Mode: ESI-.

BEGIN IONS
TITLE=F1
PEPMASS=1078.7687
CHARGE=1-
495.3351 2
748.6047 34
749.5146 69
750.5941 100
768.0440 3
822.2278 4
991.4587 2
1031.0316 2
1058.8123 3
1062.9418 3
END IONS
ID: A weak lead: PS 53:5, C59H106NO10P, [M+CH3COO]-. A better scan would help confirm this. Confidence 0.66. Eluted at 5899 s. CE 35.
Peak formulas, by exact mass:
  748.6047 = C45H83NO5P-
  749.5146 = C43H74O8P-
  750.5941 = C48H81NO3P-

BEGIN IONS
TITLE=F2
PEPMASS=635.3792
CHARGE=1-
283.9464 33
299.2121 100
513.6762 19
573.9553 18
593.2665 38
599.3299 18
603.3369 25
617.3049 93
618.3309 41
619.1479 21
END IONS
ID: Tentative composition C35H55O10-. A better scan would help confirm this. Some main peaks are unassigned, so the spectrum may be mixed. Eluted at 5948 s. CE 35.

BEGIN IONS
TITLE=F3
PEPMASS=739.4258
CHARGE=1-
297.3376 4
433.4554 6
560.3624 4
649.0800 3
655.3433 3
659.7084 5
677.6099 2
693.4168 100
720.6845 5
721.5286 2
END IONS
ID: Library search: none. Ranked ion formulas (unconfirmed): C34H63N2O15- (40% of fragment height). Eluted at 5889 s. CE 35.

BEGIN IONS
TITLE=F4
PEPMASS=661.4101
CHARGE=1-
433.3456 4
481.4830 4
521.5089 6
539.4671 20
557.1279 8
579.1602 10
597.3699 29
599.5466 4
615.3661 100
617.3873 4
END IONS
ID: Tentative composition C41H57O7-. Eluted at 5944 s. CE 35.

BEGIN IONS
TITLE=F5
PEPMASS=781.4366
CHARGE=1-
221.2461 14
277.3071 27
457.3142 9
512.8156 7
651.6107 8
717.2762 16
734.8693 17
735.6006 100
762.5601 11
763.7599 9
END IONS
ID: Tentative composition C41H65O14-. A better scan would help confirm this. Some main peaks are unassigned, so the spectrum may be mixed. Eluted at 5822 s. CE 35.

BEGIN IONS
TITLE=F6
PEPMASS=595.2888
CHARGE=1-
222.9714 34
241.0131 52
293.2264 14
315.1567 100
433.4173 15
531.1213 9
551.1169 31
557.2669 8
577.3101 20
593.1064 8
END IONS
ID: Tentative composition C27H48O12P-. Eluted at 5889 s. CE 35.

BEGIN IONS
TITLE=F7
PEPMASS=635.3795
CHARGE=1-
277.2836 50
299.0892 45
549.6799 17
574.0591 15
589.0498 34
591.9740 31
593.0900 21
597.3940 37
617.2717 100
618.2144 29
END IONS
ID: Tentative composition C35H55O10-. A better scan would help confirm this. Some main peaks are unassigned, so the spectrum may be mixed. Eluted at 5943 s. CE 35.

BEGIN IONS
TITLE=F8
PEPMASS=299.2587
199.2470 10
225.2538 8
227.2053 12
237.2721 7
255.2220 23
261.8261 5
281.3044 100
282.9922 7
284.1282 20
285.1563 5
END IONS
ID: Tentative composition C18H35O3-. Some main peaks are unassigned, so the spectrum may be mixed. Eluted at 5852 s. CE 35.

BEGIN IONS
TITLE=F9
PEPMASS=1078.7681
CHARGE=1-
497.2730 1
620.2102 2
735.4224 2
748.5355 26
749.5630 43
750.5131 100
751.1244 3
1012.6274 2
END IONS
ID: Tentative composition C61H109NO12P-. Eluted at 5933 s. CE 35.

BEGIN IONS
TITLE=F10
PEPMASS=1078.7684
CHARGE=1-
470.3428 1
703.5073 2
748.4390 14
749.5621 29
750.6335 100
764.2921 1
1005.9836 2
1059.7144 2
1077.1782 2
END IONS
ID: A weak lead: PS 53:5, C59H106NO10P, [M+CH3COO]-. Confidence 0.55. Eluted at 5905 s. CE 35.
Peak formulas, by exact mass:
  748.4390 = C37H67NO12P-
  749.5621 = C47H75NO6-•

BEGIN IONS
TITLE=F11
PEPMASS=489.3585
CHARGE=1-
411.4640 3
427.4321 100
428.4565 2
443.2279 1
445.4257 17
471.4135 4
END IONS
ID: Tentative composition C30H49O5-. Some main peaks are unassigned, so the spectrum may be mixed. Eluted at 5792 s. CE 35.

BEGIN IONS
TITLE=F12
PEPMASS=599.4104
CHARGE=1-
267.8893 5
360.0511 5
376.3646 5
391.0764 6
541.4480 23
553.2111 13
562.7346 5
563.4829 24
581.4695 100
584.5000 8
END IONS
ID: Tentative composition C40H55O4-. Some main peaks are unassigned, so the spectrum may be mixed. Eluted at 5893 s. CE 35.

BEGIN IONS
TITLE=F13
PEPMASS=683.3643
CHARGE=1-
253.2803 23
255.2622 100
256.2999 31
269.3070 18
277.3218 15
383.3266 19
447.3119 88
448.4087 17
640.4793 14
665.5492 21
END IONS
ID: Tentative composition C35H55O13-. Some main peaks are unassigned, so the spectrum may be mixed. Eluted at 5912 s. CE 35.

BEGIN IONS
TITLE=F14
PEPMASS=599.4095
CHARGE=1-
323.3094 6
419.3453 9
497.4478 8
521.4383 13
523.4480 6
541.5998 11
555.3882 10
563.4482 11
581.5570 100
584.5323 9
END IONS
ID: Tentative composition C40H55O4-. A better scan would help confirm this. Some main peaks are unassigned, so the spectrum may be mixed. Eluted at 5898 s. CE 35.

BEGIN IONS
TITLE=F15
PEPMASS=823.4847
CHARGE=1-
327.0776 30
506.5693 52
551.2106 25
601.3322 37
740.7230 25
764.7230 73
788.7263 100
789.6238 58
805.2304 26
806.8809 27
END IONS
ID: Tentative composition C44H71O14-. Some main peaks are unassigned, so the spectrum may be mixed. Eluted at 5838 s. CE 35.

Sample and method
Listed for the study as a whole: Petroselinum crispum, blank sample
MS platform: LTQ-FT (Thermo Fisher Scientific)
Run details: cultivar: Paramount; tissue: shoot; organism: Petroselinum crispum
Data set: LC-MS analysis of parsley
Accession: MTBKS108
